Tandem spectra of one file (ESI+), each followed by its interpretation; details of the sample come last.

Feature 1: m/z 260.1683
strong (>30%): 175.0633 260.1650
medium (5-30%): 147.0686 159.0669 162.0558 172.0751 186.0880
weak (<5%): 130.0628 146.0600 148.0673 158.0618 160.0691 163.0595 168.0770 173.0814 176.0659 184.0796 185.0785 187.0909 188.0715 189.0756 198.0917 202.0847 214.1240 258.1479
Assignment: Reads as calcium adduct ion (CaC15H26N+). (p = 0.70). Observed at 3.6 min.

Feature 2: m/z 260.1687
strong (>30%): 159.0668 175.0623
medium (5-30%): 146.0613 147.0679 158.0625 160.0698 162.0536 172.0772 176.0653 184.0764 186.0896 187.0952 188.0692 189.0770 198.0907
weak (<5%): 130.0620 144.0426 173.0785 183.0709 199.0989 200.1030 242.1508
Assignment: Reads as calcium adduct ion (CaC15H26N+). (p = 0.70). Observed at 3.6 min.

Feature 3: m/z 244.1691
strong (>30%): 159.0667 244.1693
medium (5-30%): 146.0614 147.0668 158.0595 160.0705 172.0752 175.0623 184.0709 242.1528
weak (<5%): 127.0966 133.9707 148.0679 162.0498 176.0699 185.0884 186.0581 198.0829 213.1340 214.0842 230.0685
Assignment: Likely HHQ, CCCCCCCc1cc(=O)c2ccccc2[nH]1 (C16H21NO, [M+H]+). Likely class: Quinolines and derivatives. (p = 0.83). Observed at 3.6 min.
Peak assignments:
- 244.1693 = C16H22NO+ (precursor)
- 172.0752 = C11H10NO+ (piece *CCc1cc(=O)c2ccccc2[nH]1)
- 158.0595 = C10H8NO+ (piece *Cc1cc(=O)c2ccccc2[nH]1)
- 146.0614 = C9H8NO+ (piece *c1cc(=O)c2ccccc2[nH]1)
Possible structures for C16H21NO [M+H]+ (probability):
- HHQ, CCCCCCCc1cc(=O)c2ccccc2[nH]1 (83%)
- something else (17%)

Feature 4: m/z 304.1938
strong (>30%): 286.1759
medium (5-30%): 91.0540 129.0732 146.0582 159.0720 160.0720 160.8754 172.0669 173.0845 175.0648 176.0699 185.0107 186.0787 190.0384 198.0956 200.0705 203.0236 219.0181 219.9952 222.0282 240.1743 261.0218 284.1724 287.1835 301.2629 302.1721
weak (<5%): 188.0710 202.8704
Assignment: Ion formula probably C18H26NO3+. This scan alone may not settle the call. Some main peaks are unassigned, so the spectrum may be mixed. Observed at 3.6 min.

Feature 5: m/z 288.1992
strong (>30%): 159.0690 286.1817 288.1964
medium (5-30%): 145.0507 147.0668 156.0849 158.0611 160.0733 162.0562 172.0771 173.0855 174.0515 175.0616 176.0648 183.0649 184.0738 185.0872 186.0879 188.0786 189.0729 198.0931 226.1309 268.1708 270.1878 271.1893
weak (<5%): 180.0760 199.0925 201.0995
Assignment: Ion formula probably C18H26NO2+. (p = 0.79). Observed at 3.7 min.
Peak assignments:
- 288.1964 = C18H26NO2+ (precursor)
- 270.1878 = C18H24NO+ (loss of H2O)
- 172.0771 = C11H10NO+
- 162.0562 = C9H8NO2+
- 158.0611 = C10H8NO+

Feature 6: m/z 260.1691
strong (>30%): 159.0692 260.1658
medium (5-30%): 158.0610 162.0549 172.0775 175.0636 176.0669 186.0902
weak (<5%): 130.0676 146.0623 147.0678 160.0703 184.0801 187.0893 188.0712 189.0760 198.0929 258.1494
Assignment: Reads as calcium adduct ion (CaC15H26N+). (p = 0.70). Observed at 3.7 min.

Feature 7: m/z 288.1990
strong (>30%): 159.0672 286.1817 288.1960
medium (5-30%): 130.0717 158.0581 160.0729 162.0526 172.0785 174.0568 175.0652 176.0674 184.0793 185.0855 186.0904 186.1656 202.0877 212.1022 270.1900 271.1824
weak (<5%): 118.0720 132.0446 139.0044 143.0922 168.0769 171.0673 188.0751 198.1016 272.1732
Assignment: Ion formula probably C18H26NO2+. Observed at 3.7 min.

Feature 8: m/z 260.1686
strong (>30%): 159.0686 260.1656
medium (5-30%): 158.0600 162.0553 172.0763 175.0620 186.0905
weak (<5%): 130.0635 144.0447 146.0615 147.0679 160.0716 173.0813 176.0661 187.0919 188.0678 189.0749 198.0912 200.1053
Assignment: Reads as calcium adduct ion (CaC15H26N+). (p = 0.70). Observed at 3.8 min.

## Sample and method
Sample origin: Pseudomonas aeruginosa
Instrument: microTOF LC
Extract: ethyl acetate/methanol
Strain: PA14
Genotype: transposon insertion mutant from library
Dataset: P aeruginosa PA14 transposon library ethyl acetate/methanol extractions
